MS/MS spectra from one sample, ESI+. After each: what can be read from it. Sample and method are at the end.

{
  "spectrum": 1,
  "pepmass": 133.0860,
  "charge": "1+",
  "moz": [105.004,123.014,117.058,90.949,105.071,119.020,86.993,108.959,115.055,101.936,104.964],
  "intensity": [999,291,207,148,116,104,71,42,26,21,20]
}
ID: Best ion formula, uncertain: C6H13O3+. Much of the strong signal is not assigned to this ion. Elutes at 5.2 min.

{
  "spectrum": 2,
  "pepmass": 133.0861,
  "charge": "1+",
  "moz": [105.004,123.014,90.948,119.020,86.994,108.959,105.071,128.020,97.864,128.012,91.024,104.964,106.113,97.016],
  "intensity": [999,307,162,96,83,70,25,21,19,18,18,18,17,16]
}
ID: Best ion formula, uncertain: C6H13O3+. Much of the strong signal is not assigned to this ion. Elutes at 5.1 min.

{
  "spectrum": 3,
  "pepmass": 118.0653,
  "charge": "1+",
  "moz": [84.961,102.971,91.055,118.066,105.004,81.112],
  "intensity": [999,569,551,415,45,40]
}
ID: The ion is C8H8N+. This scan alone may not settle the call. Much of the strong signal is not assigned to this ion. Elutes at 5.3 min.

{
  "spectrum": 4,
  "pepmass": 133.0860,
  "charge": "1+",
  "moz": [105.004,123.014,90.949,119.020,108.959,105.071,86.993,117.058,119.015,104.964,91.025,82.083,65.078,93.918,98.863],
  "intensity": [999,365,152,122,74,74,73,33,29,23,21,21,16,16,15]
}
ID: Best ion formula, uncertain: C6H13O3+. Much of the strong signal is not assigned to this ion. Elutes at 5.3 min.

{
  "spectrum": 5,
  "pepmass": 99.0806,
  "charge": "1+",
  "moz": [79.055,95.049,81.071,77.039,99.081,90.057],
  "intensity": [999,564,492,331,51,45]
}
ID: C6H11O+; most likely C6H10O as [M+H]+. No structure assigned. Elutes at 5.1 min.

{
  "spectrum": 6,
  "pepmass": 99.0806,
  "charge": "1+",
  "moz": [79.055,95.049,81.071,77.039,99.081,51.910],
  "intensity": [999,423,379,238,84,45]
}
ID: C6H11O+; most likely C6H10O as [M+H]+. No structure assigned. Elutes at 5.2 min.

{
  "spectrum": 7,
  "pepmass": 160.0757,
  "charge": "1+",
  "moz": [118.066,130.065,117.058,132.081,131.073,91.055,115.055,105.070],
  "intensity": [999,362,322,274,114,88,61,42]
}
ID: Likely Indole-3-acetaldehyde, O=CCc1c[nH]c2ccccc12 or a close isomer (C10H9NO, [M+H]+). Class: Indoles and derivatives. Confidence 0.72. Elutes at 5.3 min.
Peaks:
- m/z 132.081 C9H10N+
- m/z 131.073 C9H9N+•
- m/z 130.065 C9H8N+
- m/z 118.066 C8H8N+
- m/z 117.058 C8H7N+•
- m/z 115.055 C9H7+
- m/z 105.070 C8H9+
- m/z 91.055 C7H7+
Structure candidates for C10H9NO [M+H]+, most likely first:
- Indole-3-acetaldehyde, O=CCc1c[nH]c2ccccc12: 0.24
- none of these: 0.76

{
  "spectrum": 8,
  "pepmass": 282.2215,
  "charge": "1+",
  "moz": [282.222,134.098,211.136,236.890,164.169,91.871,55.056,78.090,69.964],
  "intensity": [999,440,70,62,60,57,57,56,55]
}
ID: C20H28N+; most likely C20H27N as [M+H]+. No structure assigned. Confidence 0.83. Elutes at 5.3 min.
Peaks:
- m/z 282.222 precursor
- m/z 211.136 C15H17N+•
- m/z 134.098 C9H12N+
Structure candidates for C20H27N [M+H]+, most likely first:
- DBDPA, CC(C)(C)c1ccc(Nc2ccc(C(C)(C)C)cc2)cc1: 0.30
- none of these: 0.70

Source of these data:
Acquired on: Thermo Fusion
Material: metabolite standards
Run type: standard
Dataset: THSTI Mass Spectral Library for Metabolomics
